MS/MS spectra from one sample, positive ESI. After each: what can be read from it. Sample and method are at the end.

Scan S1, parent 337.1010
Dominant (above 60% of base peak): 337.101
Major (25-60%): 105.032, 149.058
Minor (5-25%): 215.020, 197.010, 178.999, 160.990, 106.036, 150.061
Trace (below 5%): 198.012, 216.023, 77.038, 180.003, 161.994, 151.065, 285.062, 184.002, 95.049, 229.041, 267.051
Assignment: Likely Diethylene glycol dibenzoate, O=C(OCCOCCOC(=O)c1ccccc1)c1ccccc1 (C18H18O5, [M+Na]+). Likely class: Benzene and substituted derivatives. (p = 0.88). Observed at 5.9 min.
Ranked candidates for C18H18O5 [M+Na]+: 88% Diethylene glycol dibenzoate, O=C(OCCOCCOC(=O)c1ccccc1)c1ccccc1; 12% none of these
Peaks: m/z 337.101 C18H18NaO5+ precursor; m/z 149.058 C7H10NaO2+; m/z 77.038 C6H5+ phenyl

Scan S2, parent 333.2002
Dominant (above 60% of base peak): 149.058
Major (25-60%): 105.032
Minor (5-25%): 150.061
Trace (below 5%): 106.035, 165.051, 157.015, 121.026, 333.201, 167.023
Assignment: Likely formula C18H30O4 ([M+Na]+, ion C18H30NaO4+). Another ion of the same compound would help confirm this. (p = 0.77). Observed at 6.2 min.
Peaks: m/z 333.201 C18H30NaO4+ precursor; m/z 165.051 C7H10NaO3+; m/z 121.026 C5H6NaO2+

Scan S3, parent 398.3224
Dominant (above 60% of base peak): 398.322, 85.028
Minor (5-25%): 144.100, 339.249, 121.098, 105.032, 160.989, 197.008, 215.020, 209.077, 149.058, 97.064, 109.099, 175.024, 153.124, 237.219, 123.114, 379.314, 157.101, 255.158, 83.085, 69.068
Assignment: Tentative composition C23H44NO4+. (p = 0.59). Observed at 6.3 min.
Peaks: m/z 398.322 C23H44NO4+ precursor; m/z 339.249 C20H35O4+ loss of C3H9N; m/z 255.158 C14H23O4+; m/z 237.219 C16H29O+; m/z 157.101 C12H13+; m/z 149.058 C9H9O2+; m/z 144.100 C7H14NO2+; m/z 105.032 C7H5O+; m/z 97.064 C6H9O+; m/z 85.028 C4H5O2+; m/z 83.085 C6H11+; m/z 69.068 C5H9+

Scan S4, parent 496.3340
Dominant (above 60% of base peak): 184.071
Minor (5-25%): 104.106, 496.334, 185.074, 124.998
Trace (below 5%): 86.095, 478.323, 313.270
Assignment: Ion formula C24H51NO7P+; adduct and structure open. Observed at 6.5 min.

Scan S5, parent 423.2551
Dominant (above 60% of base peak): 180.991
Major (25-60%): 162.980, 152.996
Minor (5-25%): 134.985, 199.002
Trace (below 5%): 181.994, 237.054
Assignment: [M+H]+ of C20H39O7P; best candidate, uncertain: dibutyl 2-dibutoxyphosphorylbutanedioate, CCCCOC(=O)CC(C(=O)OCCCC)P(=O)(OCCCC)OCCCC. Another ion of the same compound would help confirm this. (p = 0.53). Observed at 7.4 min.
Peaks: m/z 180.991 C4H6O6P+; m/z 162.980 C4H4O5P+; m/z 152.996 C3H6O5P+; m/z 134.985 C3H4O4P+

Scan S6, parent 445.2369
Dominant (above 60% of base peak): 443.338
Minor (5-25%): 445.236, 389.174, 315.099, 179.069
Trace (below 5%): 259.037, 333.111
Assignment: Tentative composition C20H39NaO7P+. Some main peaks are unassigned, so the spectrum may be mixed. Observed at 7.4 min.

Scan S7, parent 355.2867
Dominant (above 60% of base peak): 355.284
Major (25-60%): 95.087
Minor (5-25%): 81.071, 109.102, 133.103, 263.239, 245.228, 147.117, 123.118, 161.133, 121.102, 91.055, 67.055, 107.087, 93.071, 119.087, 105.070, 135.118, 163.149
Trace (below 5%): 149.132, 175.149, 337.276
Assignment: Tentative composition C21H39O4+. A better scan would help confirm this. (p = 0.65). Observed at 7.5 min.
Ranked candidates for C21H38O4 [M+H]+: 8% oxiran-2-ylmethyl 8-(3-octyloxiran-2-yl)octanoate, CCCCCCCCC1OC1CCCCCCCC(=O)OCC1CO1; 92% none of these
Peaks: m/z 355.284 C21H39O4+ precursor; m/z 337.276 C21H37O3+ loss of H2O; m/z 263.239 C18H31O+ loss of C3H8O3; m/z 245.228 C18H29+; m/z 175.149 C13H19+; m/z 163.149 C12H19+; m/z 161.133 C12H17+; m/z 149.132 C11H17+; m/z 147.117 C11H15+; m/z 135.118 C10H15+; m/z 133.103 C10H13+; m/z 123.118 C9H15+; m/z 121.102 C9H13+; m/z 119.087 C9H11+; m/z 109.102 C8H13+; m/z 107.087 C8H11+; m/z 105.070 C8H9+; m/z 95.087 C7H11+; m/z 93.071 C7H9+; m/z 91.055 C7H7+; m/z 81.071 C6H9+; m/z 67.055 C5H7+

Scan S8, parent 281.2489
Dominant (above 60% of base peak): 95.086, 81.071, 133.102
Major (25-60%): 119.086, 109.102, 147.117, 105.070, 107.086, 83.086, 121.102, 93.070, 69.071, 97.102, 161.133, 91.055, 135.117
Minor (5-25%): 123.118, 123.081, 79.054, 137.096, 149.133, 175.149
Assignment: Tentatively the lipid FA 18:1;O (C18H34O3, [M+H-H2O]+). (p = 0.56). Observed at 8.0 min.
Peaks: m/z 149.133 C11H17+; m/z 147.117 C11H15+; m/z 137.096 C9H13O+; m/z 135.117 C10H15+; m/z 133.102 C10H13+; m/z 123.118 C9H15+; m/z 123.081 C8H11O+; m/z 121.102 C9H13+; m/z 119.086 C9H11+; m/z 109.102 C8H13+; m/z 107.086 C8H11+; m/z 105.070 C8H9+; m/z 97.102 C7H13+; m/z 95.086 C7H11+; m/z 93.070 C7H9+; m/z 91.055 C7H7+; m/z 83.086 C6H11+; m/z 81.071 C6H9+; m/z 79.054 C6H7+; m/z 69.071 C5H9+

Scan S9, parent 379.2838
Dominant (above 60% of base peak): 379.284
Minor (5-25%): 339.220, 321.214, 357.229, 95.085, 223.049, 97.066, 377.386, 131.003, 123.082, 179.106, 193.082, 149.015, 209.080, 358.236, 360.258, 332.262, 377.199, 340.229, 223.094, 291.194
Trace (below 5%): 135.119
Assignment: Ion formula C21H40NaO4+; adduct and structure open. Another ion of the same compound would help confirm this. Observed at 8.0 min.

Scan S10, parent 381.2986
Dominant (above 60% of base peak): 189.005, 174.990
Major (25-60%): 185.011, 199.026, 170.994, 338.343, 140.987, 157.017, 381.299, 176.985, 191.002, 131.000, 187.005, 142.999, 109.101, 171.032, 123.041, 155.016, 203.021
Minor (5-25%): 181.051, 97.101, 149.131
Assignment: Tentative composition C21H42NaO4+. Another ion of the same compound would help confirm this. Some main peaks are unassigned, so the spectrum may be mixed. Observed at 8.4 min.

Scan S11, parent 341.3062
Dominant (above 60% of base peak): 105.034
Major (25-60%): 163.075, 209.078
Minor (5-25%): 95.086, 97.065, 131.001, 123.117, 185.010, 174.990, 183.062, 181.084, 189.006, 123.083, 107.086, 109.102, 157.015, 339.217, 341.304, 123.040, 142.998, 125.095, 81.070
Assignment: Tentative composition C21H41O3+. A better scan would help confirm this. Observed at 8.5 min.

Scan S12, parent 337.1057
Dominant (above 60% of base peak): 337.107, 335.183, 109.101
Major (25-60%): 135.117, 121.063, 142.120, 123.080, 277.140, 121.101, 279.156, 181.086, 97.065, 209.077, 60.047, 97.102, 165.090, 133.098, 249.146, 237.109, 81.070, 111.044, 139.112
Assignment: Tentative composition C18H18NaO5+. A better scan would help confirm this. (p = 0.76). Observed at 9.8 min.
Peaks: m/z 337.107 C18H18NaO5+ precursor; m/z 181.086 C10H13O3+; m/z 135.117 C10H15+; m/z 121.101 C9H13+; m/z 111.044 C6H7O2+; m/z 109.101 C8H13+; m/z 97.102 C7H13+; m/z 97.065 C6H9O+; m/z 81.070 C6H9+

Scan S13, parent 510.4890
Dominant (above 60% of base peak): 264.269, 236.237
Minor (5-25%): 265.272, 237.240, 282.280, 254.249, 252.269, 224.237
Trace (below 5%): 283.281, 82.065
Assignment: Tentatively the lipid Cer 32:1;O2 (C32H63NO3, [M+H]+). (p = 0.60). Observed at 10.2 min.
Peaks: m/z 282.280 C18H36NO+; m/z 264.269 C18H34N+; m/z 254.249 C16H32NO+; m/z 252.269 C17H34N+; m/z 236.237 C16H30N+; m/z 224.237 C15H30N+

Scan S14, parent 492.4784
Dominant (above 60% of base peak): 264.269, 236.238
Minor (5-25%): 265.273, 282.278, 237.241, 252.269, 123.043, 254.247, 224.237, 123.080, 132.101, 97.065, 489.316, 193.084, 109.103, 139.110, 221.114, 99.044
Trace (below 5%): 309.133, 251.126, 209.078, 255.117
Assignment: Tentatively the lipid Cer 32:1;O2 (C32H63NO3, [M+H-H2O]+). (p = 0.63). Observed at 10.2 min.
Peaks: m/z 282.278 C18H36NO+; m/z 264.269 C18H34N+; m/z 254.247 C16H32NO+; m/z 252.269 C17H34N+; m/z 236.238 C16H30N+; m/z 224.237 C15H30N+; m/z 139.110 C9H15O+; m/z 132.101 C6H14NO2+; m/z 123.080 C8H11O+; m/z 123.043 C7H7O2+; m/z 109.103 C8H13+; m/z 99.044 C5H7O2+; m/z 97.065 C6H9O+

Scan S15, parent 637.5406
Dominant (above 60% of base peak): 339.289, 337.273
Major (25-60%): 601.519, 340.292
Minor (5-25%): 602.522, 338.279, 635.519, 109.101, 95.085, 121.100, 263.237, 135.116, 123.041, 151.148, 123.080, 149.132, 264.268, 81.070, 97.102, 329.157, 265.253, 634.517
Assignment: Tentative composition C39H73O6+. Observed at 10.3 min.
Peaks: m/z 601.519 C39H69O4+ loss of 2 H2O; m/z 339.289 C21H39O3+; m/z 337.273 C21H37O3+; m/z 265.253 C18H33O+; m/z 263.237 C18H31O+; m/z 151.148 C11H19+; m/z 149.132 C11H17+; m/z 135.116 C10H15+; m/z 123.080 C8H11O+; m/z 121.100 C9H13+; m/z 109.101 C8H13+; m/z 97.102 C7H13+; m/z 95.085 C7H11+; m/z 81.070 C6H9+

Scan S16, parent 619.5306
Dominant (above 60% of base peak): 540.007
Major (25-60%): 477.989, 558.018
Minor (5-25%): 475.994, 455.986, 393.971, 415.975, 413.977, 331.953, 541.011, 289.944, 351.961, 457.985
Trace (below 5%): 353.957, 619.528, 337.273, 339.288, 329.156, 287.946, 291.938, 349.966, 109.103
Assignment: Tentative composition C39H71O5+. Some main peaks are unassigned, so the spectrum may be mixed. Observed at 10.3 min.

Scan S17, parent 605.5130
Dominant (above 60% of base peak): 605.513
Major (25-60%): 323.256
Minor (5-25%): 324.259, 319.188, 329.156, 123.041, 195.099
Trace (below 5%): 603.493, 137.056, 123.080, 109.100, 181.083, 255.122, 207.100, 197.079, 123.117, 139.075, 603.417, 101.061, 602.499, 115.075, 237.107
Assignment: Tentative composition C36H70NaO5+. Another ion of the same compound would help confirm this. (p = 0.72). Observed at 10.4 min.
Peaks: m/z 605.513 C36H70NaO5+ precursor; m/z 237.107 C11H18NaO4+; m/z 195.099 C9H16NaO3+; m/z 181.083 C8H14NaO3+; m/z 137.056 C6H10NaO2+; m/z 123.117 C9H15+; m/z 123.080 C8H11O+; m/z 123.041 C5H8NaO2+; m/z 115.075 C6H11O2+; m/z 101.061 C5H9O2+

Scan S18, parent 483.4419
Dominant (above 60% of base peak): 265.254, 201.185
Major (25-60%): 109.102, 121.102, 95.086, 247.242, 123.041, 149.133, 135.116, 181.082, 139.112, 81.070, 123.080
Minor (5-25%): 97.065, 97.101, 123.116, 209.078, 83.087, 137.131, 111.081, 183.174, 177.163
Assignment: Likely formula C30H58O4 ([M+H]+, ion C30H59O4+). Likely class: Fatty Acyls. A better scan would help confirm this. (p = 0.87). Observed at 10.5 min.
Ranked candidates for C30H58O4 [M+H]+: 13% 10-dodecanoyloxyoctadecanoic acid, CCCCCCCCCCCC(=O)OC(CCCCCCCC)CCCCCCCCC(=O)O; 6% 12-dodecanoyloxyoctadecanoic acid, CCCCCCCCCCCC(=O)OC(CCCCCC)CCCCCCCCCCC(=O)O; 4% 11-dodecanoyloxyoctadecanoic acid, CCCCCCCCCCCC(=O)OC(CCCCCCC)CCCCCCCCCC(=O)O; 3% FAHFA 30:0, CCCCCCCCCCCC(=O)OC(CCCCCCCCC)CCCCCCCC(=O)O; 3% 13-dodecanoyloxyoctadecanoic acid, CCCCCCCCCCCC(=O)OC(CCCCC)CCCCCCCCCCCC(=O)O; 71% none of these
Peaks: m/z 265.254 C18H33O+; m/z 247.242 C18H31+; m/z 201.185 C12H25O2+; m/z 183.174 C12H23O+; m/z 177.163 C13H21+; m/z 149.133 C11H17+; m/z 139.112 C9H15O+; m/z 137.131 C10H17+; m/z 135.116 C10H15+; m/z 123.116 C9H15+; m/z 123.080 C8H11O+; m/z 121.102 C9H13+; m/z 111.081 C7H11O+; m/z 109.102 C8H13+; m/z 97.101 C7H13+; m/z 97.065 C6H9O+; m/z 95.086 C7H11+; m/z 83.087 C6H11+; m/z 81.070 C6H9+

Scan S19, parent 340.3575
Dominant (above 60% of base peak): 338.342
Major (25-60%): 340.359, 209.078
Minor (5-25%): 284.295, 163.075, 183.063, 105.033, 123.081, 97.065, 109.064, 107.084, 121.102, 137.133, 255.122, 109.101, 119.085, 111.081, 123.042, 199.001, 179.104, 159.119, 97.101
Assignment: Ion formula C22H46NO+; adduct and structure open. A better scan would help confirm this. Observed at 10.6 min.

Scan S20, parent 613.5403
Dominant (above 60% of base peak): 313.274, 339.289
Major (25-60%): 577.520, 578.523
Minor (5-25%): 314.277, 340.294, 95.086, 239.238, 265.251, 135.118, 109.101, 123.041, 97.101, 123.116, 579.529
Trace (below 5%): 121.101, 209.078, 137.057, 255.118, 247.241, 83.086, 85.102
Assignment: Tentatively CCCCCCCCCCCCCCCC(=O)OC(CCCCCCCCCCC)CCCCCC(=O)OCC(O)CO or a related isomer (C37H72O6, [M+H]+). (p = 0.52). Observed at 10.6 min.
Peaks: m/z 577.520 C37H69O4+ loss of 2 H2O; m/z 339.289 C21H39O3+; m/z 313.274 C19H37O3+; m/z 265.251 C18H33O+; m/z 239.238 C16H31O+; m/z 135.118 C10H15+; m/z 123.116 C9H15+; m/z 121.101 C9H13+; m/z 109.101 C8H13+; m/z 97.101 C7H13+; m/z 95.086 C7H11+

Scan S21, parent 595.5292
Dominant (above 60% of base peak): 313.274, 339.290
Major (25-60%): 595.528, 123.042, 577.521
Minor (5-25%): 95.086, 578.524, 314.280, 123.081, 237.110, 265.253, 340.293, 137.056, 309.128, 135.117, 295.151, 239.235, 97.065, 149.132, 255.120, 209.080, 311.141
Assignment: Likely formula C37H70O5 ([M+H]+, ion C37H71O5+). Likely class: Glycerolipids. (p = 0.99). Observed at 10.6 min.
Peaks: m/z 595.528 C37H71O5+ precursor; m/z 577.521 C37H69O4+ loss of H2O; m/z 339.290 C21H39O3+; m/z 313.274 C19H37O3+; m/z 265.253 C18H33O+; m/z 239.235 C16H31O+; m/z 149.132 C11H17+; m/z 135.117 C10H15+; m/z 123.081 C8H11O+; m/z 123.042 C7H7O2+; m/z 97.065 C6H9O+; m/z 95.086 C7H11+

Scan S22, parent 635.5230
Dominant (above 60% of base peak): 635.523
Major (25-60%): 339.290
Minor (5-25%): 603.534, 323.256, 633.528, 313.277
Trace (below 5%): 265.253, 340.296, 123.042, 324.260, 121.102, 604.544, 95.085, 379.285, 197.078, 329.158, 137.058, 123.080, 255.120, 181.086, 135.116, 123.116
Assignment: Tentatively CCCCCCCCCCCCCCCC(=O)OC(CCCCCCCCCCC)CCCCCC(=O)OCC(O)CO or a related isomer (C37H72O6, [M+Na]+). Another ion of the same compound would help confirm this. (p = 0.51). Observed at 10.7 min.
Peaks: m/z 635.523 C37H72NaO6+ precursor; m/z 379.285 C21H40NaO4+; m/z 313.277 C19H37O3+; m/z 265.253 C18H33O+; m/z 197.078 C8H14NaO4+; m/z 181.086 C10H13O3+; m/z 137.058 C6H10NaO2+; m/z 123.116 C9H15+; m/z 123.080 C8H11O+; m/z 123.042 C5H8NaO2+; m/z 121.102 C9H13+; m/z 95.085 C7H11+

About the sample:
Sample origin: Homo sapiens
Acquired on: maXis
Material: infant stool
Method: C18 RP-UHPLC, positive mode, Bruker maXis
Clinical group: preterm infant
Data set: CMI - IPH - The Association Between Milk Feedings in the Preterm Population
